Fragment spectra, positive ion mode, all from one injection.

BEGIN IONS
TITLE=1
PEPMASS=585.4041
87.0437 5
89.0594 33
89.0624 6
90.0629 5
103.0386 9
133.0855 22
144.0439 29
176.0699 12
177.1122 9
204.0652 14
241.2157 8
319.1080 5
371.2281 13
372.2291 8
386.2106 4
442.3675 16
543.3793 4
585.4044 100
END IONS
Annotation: Small ions: 103.0386 C4H7O3+, 89.0594 C4H9O2+, 87.0437 C4H7O2+. Commonly read as 89.0594 (polyethylene glycol unit), though other structures fit. No confident formula. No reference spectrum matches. The spectrum may be mixed. Retention 454 s. Collision energy 35.

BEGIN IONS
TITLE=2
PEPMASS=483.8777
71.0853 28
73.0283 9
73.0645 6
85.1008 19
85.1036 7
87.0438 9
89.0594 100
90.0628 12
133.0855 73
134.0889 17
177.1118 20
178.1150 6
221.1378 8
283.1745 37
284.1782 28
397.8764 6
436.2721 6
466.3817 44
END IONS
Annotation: Small ions: 89.0594 C4H9O2+, 87.0438 C4H7O2+, 85.1008 C6H13+, 73.0645 C4H9O+, 73.0283 C3H5O2+, 71.0853 C5H11+. Commonly read as 89.0594 (polyethylene glycol unit), though other structures fit. No confident formula. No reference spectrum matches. The spectrum may be mixed. Retention 458 s. Collision energy 35.

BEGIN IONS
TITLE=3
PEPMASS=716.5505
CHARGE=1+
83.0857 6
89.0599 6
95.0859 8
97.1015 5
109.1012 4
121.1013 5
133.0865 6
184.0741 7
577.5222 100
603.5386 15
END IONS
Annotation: Ion formula probably C36H78NO12+. The call may need more than this one scan. The spectrum may be mixed. Retention 454 s. Collision energy 35.

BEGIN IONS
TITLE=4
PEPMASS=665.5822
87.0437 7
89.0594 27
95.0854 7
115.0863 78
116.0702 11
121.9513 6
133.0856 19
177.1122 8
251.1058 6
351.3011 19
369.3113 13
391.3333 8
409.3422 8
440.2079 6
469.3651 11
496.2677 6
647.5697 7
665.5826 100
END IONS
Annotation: Ion formula probably C40H77N2O5+. The call may need more than this one scan. Confidence 0.83. Retention 456 s. Collision energy 35.
Assigned peaks: 665.5826 C40H77N2O5+ (precursor); 647.5697 C40H75N2O4+ (H2O lost); 409.3422 C24H45N2O3+; 369.3113 C21H41N2O3+; 116.0702 C5H10NO2+; 115.0863 C5H11N2O+; 95.0854 C7H11+; 87.0437 C4H7O2+
Structure candidates for C40H76N2O5 [M+H]+, most likely first: CCCCCCCCC=CCCCCCCCC(=O)OC(CCCCCCCC)CCCCCCCC(=O)NC(CCCN)C(=O)O, p=5%; CCCCCCCCCCCCCC(CC(=O)NC(CCCN)C(=O)O)OC(=O)CCCCCCCCCC1CC1CCCCCC, p=4%; CCCCCCCCC=CCCCCCCCC(=O)OC(CCCCCCCCCCCCCC)CC(=O)NC(CCCN)C(=O)O (in silico), p=4%; something else, p=87%

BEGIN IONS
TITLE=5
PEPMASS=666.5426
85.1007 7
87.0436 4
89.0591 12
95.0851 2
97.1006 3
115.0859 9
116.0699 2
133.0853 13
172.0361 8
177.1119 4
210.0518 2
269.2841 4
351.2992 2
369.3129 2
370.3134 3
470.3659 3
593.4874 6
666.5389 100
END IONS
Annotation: Small ions: 116.0699 C5H10NO2+, 115.0859 C5H11N2O+, 97.1006 C7H13+, 95.0851 C7H11+, 89.0591 C4H9O2+, 87.0436 C4H7O2+, 85.1007 C6H13+. Commonly read as 89.0591 (polyethylene glycol unit), though other structures fit. No confident formula. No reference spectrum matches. Retention 456 s. Collision energy 35.

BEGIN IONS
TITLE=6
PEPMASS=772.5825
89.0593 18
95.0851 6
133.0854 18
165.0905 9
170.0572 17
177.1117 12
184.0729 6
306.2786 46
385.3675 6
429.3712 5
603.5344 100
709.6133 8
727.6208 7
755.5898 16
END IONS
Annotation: [M+H]+ of C43H82NO8P; a weak lead is PE-NMe2(20:1(11Z)/16:1(9Z)), CCCCCCC=CCCCCCCCC(=O)OC(COC(=O)CCCCCCCCCC=CCCCCCCCC)COP(=O)(O)OCCN(C)C or something close to it. Likely class: Glycerophospholipids. Confidence 0.52. The spectrum may be mixed. Retention 456 s. Collision energy 35.
Assigned peaks: 603.5344 C39H71O4+; 429.3712 C29H49O2+; 385.3675 C24H49O3+; 306.2786 C20H36NO+; 184.0729 C5H15NO4P+; 170.0572 C4H13NO4P+; 165.0905 C10H13O2+; 95.0851 C7H11+

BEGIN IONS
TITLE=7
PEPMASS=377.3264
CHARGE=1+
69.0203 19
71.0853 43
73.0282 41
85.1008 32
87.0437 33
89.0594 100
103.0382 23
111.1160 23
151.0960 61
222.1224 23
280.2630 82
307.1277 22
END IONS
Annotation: Small ions: 151.0960 C6H15O4+, 111.1160 C8H15+, 103.0382 C4H7O3+, 89.0594 C4H9O2+, 87.0437 C4H7O2+, 85.1008 C6H13+, 73.0282 C3H5O2+, 71.0853 C5H11+. Commonly read as 89.0594 (polyethylene glycol unit), though other structures fit. No confident formula. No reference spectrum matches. Retention 458 s. Collision energy 35.

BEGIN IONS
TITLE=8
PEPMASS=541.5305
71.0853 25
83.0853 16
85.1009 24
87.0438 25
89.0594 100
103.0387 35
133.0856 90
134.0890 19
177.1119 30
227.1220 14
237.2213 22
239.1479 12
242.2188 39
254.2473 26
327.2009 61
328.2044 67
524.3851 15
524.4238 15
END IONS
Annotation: Small ions: 103.0387 C4H7O3+, 89.0594 C4H9O2+, 87.0438 C4H7O2+, 85.1009 C6H13+, 83.0853 C6H11+, 71.0853 C5H11+. Commonly read as 89.0594 (polyethylene glycol unit), though other structures fit. No confident formula. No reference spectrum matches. The spectrum may be mixed. Retention 457 s. Collision energy 35.

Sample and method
Organism or sample type: Homo sapiens
Instrument: Obitrap ID-X Tribrid
Decomposition stage: Skeletonised
Method: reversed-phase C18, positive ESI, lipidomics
Material: tibial bone
Time: 219 days post-mortem
Clinical group: deceased body donor
Dataset: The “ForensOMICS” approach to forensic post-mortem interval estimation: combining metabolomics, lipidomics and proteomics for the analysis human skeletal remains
